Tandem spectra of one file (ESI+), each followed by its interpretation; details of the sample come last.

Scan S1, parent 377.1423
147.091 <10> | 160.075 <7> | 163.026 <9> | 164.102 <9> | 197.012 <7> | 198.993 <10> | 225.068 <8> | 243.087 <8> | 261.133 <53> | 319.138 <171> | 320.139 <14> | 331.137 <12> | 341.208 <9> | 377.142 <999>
Best ion formula, uncertain: C14H26NaO10+. Estimated probability 0.55. RT 2.4 min.
Assigned peaks: 377.142 = C14H26NaO10+ (precursor) | 331.137 = C13H24NaO8+ loss of CH2O2 | 319.138 = C12H24NaO8+ loss of C2H2O2 | 261.133 = C10H22NaO6+ | 243.087 = C11H15O6+

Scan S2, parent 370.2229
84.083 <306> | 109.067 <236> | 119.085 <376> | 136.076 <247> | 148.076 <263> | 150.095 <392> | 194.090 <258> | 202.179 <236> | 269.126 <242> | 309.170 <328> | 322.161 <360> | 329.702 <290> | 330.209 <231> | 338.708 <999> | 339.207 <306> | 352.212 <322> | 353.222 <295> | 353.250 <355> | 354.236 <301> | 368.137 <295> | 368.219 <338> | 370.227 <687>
Fragments with one fitting formula: 119.085 C9H11+. RT 3.2 min.

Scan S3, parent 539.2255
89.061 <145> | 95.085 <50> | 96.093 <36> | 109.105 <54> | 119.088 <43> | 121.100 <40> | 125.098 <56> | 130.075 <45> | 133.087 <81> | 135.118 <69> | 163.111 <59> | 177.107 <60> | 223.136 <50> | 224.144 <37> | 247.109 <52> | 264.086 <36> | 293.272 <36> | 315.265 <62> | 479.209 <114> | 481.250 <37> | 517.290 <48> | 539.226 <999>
Fragments with one fitting formula: 135.118 C10H15+, 133.087 C6H13O3+, 95.085 C7H11+. Possible markers: 133.087 (polyethylene glycol unit). RT 3.2 min.

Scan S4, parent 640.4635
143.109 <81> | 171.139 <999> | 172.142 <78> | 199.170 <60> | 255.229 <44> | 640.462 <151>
[M+NH4]+ of C32H62O11; a weak lead is CCCCCCCCCCCCCCCC(=O)OCCOCCOCCOCCOCCOCCOCCOCC(=O)O or something close to it. This ion alone may not settle the call. Estimated probability 0.61. RT 5.7 min.
Assigned peaks: 640.462 = C32H66NO11+ (precursor) | 199.170 = C12H23O2+ | 171.139 = C10H19O2+

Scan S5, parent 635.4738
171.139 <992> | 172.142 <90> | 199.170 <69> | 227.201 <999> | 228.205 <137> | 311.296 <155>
[M+H]+ of C34H66O10; a weak lead is CCCCCCCCCCCC(=O)OCCOCCOCCOCCOCCOCCOCCOC(=O)CCCCCCC or something close to it. Estimated probability 0.69. RT 6.9 min.
Ranked candidates for C34H66O10 [M+H]+: CCCCCCCCCCCC(=O)OCCOCCOCCOCCOCCOCCOCCOC(=O)CCCCCCC (69%) | other (31%)
Assigned peaks: 311.296 = C20H39O2+ | 227.201 = C14H27O2+ | 199.170 = C12H23O2+ | 171.139 = C10H19O2+

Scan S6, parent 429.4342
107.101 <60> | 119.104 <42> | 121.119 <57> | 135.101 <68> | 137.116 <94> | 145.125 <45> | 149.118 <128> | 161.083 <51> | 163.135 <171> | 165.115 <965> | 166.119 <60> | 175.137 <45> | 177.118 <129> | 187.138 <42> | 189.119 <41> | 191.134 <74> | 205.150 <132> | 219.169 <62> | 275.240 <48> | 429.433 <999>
Fragments with one fitting formula: 161.083 C8H9N4+, 149.118 C7H17O3+. RT 8.3 min.

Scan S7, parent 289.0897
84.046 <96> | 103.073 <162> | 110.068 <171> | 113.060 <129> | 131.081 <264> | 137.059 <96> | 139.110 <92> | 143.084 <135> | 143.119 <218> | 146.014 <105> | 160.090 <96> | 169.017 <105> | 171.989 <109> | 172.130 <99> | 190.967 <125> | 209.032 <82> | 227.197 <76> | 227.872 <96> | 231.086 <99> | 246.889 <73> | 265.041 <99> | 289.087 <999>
Fragments with one fitting formula: 113.060 C6H9O2+. RT 1.0 min.

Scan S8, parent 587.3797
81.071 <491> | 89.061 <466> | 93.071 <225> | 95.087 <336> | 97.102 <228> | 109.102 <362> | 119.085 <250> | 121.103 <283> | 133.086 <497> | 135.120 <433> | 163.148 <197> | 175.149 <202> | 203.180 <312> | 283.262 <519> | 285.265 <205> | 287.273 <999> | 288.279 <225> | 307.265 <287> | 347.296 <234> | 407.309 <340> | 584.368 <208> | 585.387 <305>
Best ion formula, uncertain: C31H55O10+. RT 5.9 min.

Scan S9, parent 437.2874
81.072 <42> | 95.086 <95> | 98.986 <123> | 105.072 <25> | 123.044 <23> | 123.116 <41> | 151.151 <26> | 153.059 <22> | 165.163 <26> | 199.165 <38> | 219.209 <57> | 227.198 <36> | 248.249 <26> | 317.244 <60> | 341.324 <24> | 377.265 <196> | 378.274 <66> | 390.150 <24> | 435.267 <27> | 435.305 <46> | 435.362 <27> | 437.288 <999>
Best ion formula, uncertain: C23H42NaO6+. RT 5.9 min.

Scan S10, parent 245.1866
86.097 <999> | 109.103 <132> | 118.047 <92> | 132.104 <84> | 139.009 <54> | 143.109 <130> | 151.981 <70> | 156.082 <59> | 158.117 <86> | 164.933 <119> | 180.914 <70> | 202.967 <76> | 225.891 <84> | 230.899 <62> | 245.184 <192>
Likely formula C12H24N2O3 ([M+H]+, ion C12H25N2O3+). Estimated probability 0.87. RT 1.6 min.
Ranked candidates for C12H24N2O3 [M+H]+: Leucylleucine, CC(C)CC(N)C(=O)NC(CC(C)C)C(=O)O (23%) | H-Leu-Ile-OH, CCC(C)C(NC(=O)C(N)CC(C)C)C(=O)O (8%) | H-Ile-Leu-OH, CCC(C)C(N)C(=O)NC(CC(C)C)C(=O)O (4%) | other (65%)
Assigned peaks: 86.097 = C5H12N+

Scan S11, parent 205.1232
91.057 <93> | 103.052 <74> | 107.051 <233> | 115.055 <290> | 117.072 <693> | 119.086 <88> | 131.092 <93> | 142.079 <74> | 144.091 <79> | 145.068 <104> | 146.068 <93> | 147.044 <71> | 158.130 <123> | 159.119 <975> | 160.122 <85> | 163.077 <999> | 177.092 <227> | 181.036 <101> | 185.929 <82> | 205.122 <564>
Precursor loses C2H4 to 177.092, C3H6 to 163.077, CH2O2 to 159.119. Fragments with one fitting formula: 119.086 C9H11+, 115.055 C9H7+. RT 2.8 min.

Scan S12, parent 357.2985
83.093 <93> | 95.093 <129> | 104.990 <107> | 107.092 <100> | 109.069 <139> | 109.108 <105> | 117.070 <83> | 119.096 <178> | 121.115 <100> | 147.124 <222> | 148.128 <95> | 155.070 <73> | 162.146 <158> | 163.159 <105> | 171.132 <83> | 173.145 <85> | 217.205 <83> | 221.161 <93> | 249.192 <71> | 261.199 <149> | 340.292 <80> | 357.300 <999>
Fragments with one fitting formula: 147.124 C5H15N4O+, 117.070 C9H9+. RT 9.5 min.

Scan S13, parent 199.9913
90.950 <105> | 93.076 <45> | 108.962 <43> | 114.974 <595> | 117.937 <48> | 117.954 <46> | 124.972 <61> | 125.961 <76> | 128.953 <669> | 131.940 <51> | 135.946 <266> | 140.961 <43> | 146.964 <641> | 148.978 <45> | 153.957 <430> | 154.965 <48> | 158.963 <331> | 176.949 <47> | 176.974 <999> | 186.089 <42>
Likely inorganic or metal-containing ion. Estimated probability 0.80. RT 13.0 min.

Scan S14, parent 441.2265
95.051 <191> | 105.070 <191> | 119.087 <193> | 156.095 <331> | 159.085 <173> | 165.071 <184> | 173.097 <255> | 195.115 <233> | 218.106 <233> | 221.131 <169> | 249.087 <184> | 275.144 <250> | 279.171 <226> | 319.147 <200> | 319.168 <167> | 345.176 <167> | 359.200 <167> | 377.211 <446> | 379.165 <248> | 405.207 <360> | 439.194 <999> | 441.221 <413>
Precursor loses 2 H2O to 405.207, CH2O2 + H2O to 377.211. Fragments with one fitting formula: 105.070 C8H9+. RT 3.4 min.

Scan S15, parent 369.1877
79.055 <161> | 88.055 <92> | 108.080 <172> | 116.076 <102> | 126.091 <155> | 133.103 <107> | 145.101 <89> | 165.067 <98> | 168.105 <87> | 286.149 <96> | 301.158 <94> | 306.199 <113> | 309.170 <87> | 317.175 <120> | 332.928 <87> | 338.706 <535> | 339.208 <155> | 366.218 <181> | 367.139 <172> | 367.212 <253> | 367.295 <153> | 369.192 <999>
Fragments with one fitting formula: 145.101 C11H13+. RT 3.3 min.

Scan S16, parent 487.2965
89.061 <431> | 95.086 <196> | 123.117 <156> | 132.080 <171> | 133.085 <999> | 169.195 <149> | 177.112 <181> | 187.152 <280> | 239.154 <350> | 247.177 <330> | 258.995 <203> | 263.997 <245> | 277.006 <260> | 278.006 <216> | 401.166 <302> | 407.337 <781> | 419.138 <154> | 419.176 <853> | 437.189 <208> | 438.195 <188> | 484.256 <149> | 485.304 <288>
Fragments with one fitting formula: 123.117 C9H15+, 95.086 C7H11+. RT 4.0 min.

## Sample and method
Sample origin: Homo sapiens
Acquired on: maXis
Preparation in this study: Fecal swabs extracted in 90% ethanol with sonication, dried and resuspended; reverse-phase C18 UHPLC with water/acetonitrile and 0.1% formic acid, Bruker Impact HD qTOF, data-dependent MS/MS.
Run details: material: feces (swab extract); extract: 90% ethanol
Title: AMG 500 09202016
Keywords: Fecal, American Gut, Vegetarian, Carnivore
